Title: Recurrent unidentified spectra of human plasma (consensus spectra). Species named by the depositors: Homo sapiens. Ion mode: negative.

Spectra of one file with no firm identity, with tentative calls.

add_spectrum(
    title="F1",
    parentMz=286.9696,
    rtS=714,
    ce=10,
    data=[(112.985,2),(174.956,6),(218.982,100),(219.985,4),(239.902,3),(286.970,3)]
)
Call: Likely inorganic or metal-containing ion. (p = 0.80)

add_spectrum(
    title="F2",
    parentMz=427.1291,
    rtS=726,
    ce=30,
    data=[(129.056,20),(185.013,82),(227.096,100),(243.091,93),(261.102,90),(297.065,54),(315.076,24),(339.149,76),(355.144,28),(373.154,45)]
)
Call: Ranked ion formulas (unconfirmed): C16H29O9P2- (score 0.68, explains 81%); C17H23N4O7S- (score 0.32, explains 84%). Under C16H29O9P2-: assigned ions: 355.144 C14H29O6P2-, 339.149 C14H29O5P2-, 315.076 C10H21O7P2-, 297.065 C10H19O6P2-, 261.102 C8H23O5P2-, 243.091 C8H21O4P2-, 227.096 C8H21O3P2-, 185.013 C4H11O4P2-, 129.056 C6H9O3-. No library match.

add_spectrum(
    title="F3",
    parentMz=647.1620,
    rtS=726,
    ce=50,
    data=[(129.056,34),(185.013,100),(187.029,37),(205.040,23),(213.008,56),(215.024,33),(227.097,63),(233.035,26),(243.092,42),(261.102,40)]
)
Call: By mass alone: 129.056 C6H9O3-. Ranked ion formulas (unconfirmed): C22H37N2O16P2- (score 0.13, explains 100%). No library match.

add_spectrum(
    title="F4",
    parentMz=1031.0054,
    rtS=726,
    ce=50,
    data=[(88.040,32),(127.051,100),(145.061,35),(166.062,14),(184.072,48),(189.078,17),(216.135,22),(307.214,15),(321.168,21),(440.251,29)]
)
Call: By mass alone: 145.061 C5H9N2O3-, 127.051 C5H7N2O2-, 88.040 C3H6NO2-. No confident formula. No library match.

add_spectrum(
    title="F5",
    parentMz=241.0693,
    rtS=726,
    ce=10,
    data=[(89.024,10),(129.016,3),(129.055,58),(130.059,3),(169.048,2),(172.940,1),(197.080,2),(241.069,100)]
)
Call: By mass alone: 129.055 C6H9O3-, 89.024 C3H5O3-. No confident formula. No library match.

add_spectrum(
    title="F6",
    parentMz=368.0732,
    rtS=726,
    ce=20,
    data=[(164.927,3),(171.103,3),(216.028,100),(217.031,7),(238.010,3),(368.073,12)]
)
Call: Ranked ion formulas (unconfirmed): C14H14N3O9- (score 0.84, explains 84%). Top candidate: [M-H]- of C14H15N3O9. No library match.

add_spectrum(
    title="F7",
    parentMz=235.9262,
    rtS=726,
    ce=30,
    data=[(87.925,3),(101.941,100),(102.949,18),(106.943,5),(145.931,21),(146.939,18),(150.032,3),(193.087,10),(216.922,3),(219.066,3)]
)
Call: Likely inorganic or metal-containing ion. (p = 0.80)

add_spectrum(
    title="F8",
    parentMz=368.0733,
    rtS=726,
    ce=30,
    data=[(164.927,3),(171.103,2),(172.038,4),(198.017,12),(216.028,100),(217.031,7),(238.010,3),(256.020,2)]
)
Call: No confident formula. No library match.
